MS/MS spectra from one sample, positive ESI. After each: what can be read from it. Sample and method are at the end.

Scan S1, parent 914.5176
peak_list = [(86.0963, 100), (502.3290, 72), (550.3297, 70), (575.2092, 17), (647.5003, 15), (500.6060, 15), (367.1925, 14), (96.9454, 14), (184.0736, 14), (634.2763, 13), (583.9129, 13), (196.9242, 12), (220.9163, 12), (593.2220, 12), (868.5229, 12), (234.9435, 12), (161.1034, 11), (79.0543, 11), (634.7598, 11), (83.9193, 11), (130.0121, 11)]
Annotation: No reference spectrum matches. No confident formula. Fragments with one fitting formula: 86.0963 C5H12N+, 79.0543 C6H7+. Observed at 14.3 min. Collision energy 27.5.

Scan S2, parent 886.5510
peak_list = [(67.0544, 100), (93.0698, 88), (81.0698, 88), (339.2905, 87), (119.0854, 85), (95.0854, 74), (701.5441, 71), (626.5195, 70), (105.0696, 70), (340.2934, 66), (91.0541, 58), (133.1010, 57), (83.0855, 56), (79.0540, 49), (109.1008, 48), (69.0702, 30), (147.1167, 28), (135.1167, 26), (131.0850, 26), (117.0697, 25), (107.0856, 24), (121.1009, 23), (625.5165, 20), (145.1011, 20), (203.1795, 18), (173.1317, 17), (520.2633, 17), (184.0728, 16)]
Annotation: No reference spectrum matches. No confident formula. Fragments with one fitting formula: 173.1317 C13H17+, 147.1167 C11H15+, 145.1011 C11H13+, 135.1167 C10H15+, 133.1010 C10H13+, 131.0850 C10H11+, 121.1009 C9H13+, 119.0854 C9H11+, 117.0697 C9H9+, 109.1008 C8H13+, 107.0856 C8H11+, 105.0696 C8H9+, 95.0854 C7H11+, 93.0698 C7H9+, 91.0541 C7H7+, 83.0855 C6H11+, 81.0698 C6H9+, 79.0540 C6H7+, 69.0702 C5H9+, 67.0544 C5H7+. Often a marker: 91.0541 (benzyl or tropylium); isomers are possible. Observed at 14.4 min. Collision energy 27.5.

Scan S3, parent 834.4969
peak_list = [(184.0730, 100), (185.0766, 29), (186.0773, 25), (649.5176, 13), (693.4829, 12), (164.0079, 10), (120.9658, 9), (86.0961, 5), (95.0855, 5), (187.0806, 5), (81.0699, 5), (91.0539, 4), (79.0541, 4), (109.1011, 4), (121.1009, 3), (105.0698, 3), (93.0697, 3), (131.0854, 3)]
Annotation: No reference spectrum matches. No confident formula. Fragments with one fitting formula: 95.0855 C7H11+, 86.0961 C5H12N+. The spectrum may be mixed. Observed at 14.5 min. Collision energy 27.5.

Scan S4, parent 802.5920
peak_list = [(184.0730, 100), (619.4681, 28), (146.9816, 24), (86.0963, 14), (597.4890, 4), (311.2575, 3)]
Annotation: Likely the lipid PC 36:2;O (C44H84NO9P, [M+H]+). The spectrum may be mixed. Observed at 14.5 min. Collision energy 27.5.
Annotated peaks: 86.0963 = C5H12N+ | 619.4681 = C34H68O7P+

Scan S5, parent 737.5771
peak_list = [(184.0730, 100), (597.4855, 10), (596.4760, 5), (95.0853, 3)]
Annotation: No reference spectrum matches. Ranked ion formulas (unconfirmed): C39H82N2O8P+ (score 0.15, explains 92%). Observed at 14.5 min. Collision energy 27.5.

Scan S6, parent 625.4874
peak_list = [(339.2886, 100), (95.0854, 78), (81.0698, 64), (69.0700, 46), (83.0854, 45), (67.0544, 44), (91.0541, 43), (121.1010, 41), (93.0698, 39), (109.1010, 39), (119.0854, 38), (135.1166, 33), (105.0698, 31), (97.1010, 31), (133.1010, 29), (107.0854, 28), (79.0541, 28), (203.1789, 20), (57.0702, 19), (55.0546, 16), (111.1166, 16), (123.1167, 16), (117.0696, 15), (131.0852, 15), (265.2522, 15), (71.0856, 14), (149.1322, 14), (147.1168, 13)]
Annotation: Tentative composition C36H66NO7+. The spectrum may be mixed. Observed at 14.6 min. Collision energy 27.5.

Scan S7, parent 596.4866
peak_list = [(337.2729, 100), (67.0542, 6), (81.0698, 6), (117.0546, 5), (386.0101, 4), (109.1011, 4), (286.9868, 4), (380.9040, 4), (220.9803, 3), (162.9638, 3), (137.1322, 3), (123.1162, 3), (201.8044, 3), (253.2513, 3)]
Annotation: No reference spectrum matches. Ranked ion formulas (unconfirmed): C35H66NO6+ (score 0.78, explains 60%). The first would be C35H62O6 as [M+NH4]+. If C35H66NO6+: main product ions: 337.2729 C21H37O3+, 117.0546 C5H9O3+, 109.1011 C8H13+, 81.0698 C6H9+, 67.0542 C5H7+. Observed at 14.6 min. Collision energy 27.5.

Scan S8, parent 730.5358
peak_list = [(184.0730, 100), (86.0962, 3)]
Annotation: Likely formula C40H76NO8P ([M+H]+, ion C40H77NO8P+). Class: Glycerophospholipids. Observed at 14.6 min. Collision energy 27.5.

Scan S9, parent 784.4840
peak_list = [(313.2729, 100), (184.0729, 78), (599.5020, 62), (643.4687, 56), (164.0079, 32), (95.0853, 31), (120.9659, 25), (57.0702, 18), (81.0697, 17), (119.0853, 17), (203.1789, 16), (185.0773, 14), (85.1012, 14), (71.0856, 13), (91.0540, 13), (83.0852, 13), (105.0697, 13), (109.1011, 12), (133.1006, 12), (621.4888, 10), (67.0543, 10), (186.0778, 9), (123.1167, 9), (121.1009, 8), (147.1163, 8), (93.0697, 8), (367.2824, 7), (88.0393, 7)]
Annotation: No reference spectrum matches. No confident formula. Fragments with one fitting formula: 147.1163 C11H15+, 133.1006 C10H13+, 123.1167 C9H15+, 121.1009 C9H13+, 119.0853 C9H11+, 109.1011 C8H13+, 105.0697 C8H9+, 95.0853 C7H11+, 93.0697 C7H9+, 91.0540 C7H7+, 88.0393 C3H6NO2+, 85.1012 C6H13+, 83.0852 C6H11+, 81.0697 C6H9+, 71.0856 C5H11+, 67.0543 C5H7+, 57.0702 C4H9+. The spectrum may be mixed. Observed at 14.7 min. Collision energy 27.5.

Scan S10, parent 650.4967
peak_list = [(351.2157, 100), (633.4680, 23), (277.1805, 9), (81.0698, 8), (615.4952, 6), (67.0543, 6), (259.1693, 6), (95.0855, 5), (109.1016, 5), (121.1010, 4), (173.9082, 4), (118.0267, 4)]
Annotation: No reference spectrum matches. No confident formula. Fragments with one fitting formula: 109.1016 C8H13+, 95.0855 C7H11+, 81.0698 C6H9+, 67.0543 C5H7+. Observed at 14.7 min. Collision energy 27.5.

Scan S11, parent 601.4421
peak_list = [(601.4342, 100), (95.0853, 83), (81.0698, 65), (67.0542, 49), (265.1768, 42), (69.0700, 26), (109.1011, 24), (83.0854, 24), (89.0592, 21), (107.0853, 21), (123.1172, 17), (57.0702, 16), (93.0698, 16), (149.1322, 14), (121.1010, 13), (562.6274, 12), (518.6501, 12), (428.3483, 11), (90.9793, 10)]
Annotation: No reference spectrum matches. Ranked ion formulas (unconfirmed): C35H62NaO6+ (score 0.28, explains 92%). Fragments with one fitting formula: 149.1322 C11H17+, 123.1172 C9H15+, 121.1010 C9H13+, 109.1011 C8H13+, 107.0853 C8H11+, 95.0853 C7H11+, 93.0698 C7H9+, 89.0592 C4H9O2+, 83.0854 C6H11+, 81.0698 C6H9+, 69.0700 C5H9+, 67.0542 C5H7+, 57.0702 C4H9+. Often a marker: 89.0592 (polyethylene glycol unit); isomers are possible. Observed at 14.7 min. Collision energy 27.5.

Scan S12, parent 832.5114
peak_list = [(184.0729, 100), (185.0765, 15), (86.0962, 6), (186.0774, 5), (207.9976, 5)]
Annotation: Tentative composition C44H76NNaO10P+. Another ion of the same compound would help confirm this. The spectrum may be mixed. Observed at 14.8 min. Collision energy 27.5.
Annotated peaks: 86.0962 = C5H12N+ | 207.9976 = C3H8NNaO6P+

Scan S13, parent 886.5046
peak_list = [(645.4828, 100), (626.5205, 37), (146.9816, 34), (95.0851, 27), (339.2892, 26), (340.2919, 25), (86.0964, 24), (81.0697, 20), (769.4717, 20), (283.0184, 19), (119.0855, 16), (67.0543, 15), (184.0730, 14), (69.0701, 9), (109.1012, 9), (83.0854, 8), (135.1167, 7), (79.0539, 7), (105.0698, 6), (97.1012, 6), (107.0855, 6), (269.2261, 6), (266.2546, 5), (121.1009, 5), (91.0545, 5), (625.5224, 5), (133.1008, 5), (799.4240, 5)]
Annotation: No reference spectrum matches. No confident formula. Fragments with one fitting formula: 135.1167 C10H15+, 121.1009 C9H13+, 119.0855 C9H11+, 109.1012 C8H13+, 107.0855 C8H11+, 105.0698 C8H9+, 97.1012 C7H13+, 95.0851 C7H11+, 91.0545 C7H7+, 86.0964 C5H12N+, 83.0854 C6H11+, 81.0697 C6H9+, 79.0539 C6H7+, 69.0701 C5H9+, 67.0543 C5H7+. The spectrum may be mixed. Observed at 14.8 min. Collision energy 27.5.

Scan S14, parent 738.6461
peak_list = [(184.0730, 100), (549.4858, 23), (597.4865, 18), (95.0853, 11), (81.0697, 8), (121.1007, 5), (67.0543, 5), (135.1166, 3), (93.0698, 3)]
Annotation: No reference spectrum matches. No confident formula. Fragments with one fitting formula: 121.1007 C9H13+, 95.0853 C7H11+, 81.0697 C6H9+. Observed at 14.9 min. Collision energy 27.5.

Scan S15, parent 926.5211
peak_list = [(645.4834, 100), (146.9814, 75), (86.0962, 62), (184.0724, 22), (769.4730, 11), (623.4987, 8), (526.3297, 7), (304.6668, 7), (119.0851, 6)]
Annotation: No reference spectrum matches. No confident formula. Fragments with one fitting formula: 119.0851 C9H11+, 86.0962 C5H12N+. Observed at 14.9 min. Collision energy 27.5.

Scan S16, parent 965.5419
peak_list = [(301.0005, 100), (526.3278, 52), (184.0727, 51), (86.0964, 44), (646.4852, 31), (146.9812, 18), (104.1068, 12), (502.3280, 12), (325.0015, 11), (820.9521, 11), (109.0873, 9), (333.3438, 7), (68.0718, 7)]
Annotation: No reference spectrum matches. No confident formula. Fragments with one fitting formula: 104.1068 C5H14NO+, 86.0964 C5H12N+. Observed at 14.9 min. Collision energy 27.5.

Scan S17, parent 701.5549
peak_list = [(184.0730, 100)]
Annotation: [M+H]+ of SM 34:2;O2, C39H77N2O6P. Observed at 14.9 min. Collision energy 27.5.

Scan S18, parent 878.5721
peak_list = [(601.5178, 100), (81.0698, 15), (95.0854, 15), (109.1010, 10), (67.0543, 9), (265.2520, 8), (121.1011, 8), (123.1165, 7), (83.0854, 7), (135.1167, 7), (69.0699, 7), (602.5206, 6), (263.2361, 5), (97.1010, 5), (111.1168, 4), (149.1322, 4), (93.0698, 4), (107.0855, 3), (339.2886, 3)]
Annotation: Likely formula C45H81O13P ([M+NH4]+, ion C45H85NO13P+). Observed at 14.9 min. Collision energy 27.5.
Annotated peaks: 67.0543 = C5H7+ | 69.0699 = C5H9+ | 81.0698 = C6H9+ | 83.0854 = C6H11+ | 95.0854 = C7H11+ | 97.1010 = C7H13+ | 109.1010 = C8H13+ | 121.1011 = C9H13+ | 123.1165 = C9H15+ | 135.1167 = C10H15+ | 263.2361 = C18H31O+ | 265.2520 = C18H33O+ | 601.5178 = C39H69O4+

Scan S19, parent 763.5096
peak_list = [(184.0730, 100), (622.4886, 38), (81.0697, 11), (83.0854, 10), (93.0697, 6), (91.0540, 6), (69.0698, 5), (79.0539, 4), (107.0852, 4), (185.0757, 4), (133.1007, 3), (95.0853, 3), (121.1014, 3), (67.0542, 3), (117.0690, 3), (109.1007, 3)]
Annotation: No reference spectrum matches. No confident formula. Fragments with one fitting formula: 93.0697 C7H9+, 91.0540 C7H7+, 83.0854 C6H11+, 81.0697 C6H9+, 69.0698 C5H9+. Observed at 15.0 min. Collision energy 27.5.

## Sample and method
Mass spectrometer: Thermo Q Exactive Orbitrap
Run type: pooled QC
Method: positive mode
Sample: treatment: High Fat Diet; genotype: CHCHD10 S55L Het; chromatography: Reversed phase; Imtakt Cadenza CD-C18 (150 x 2.1mm, 3um)
Study: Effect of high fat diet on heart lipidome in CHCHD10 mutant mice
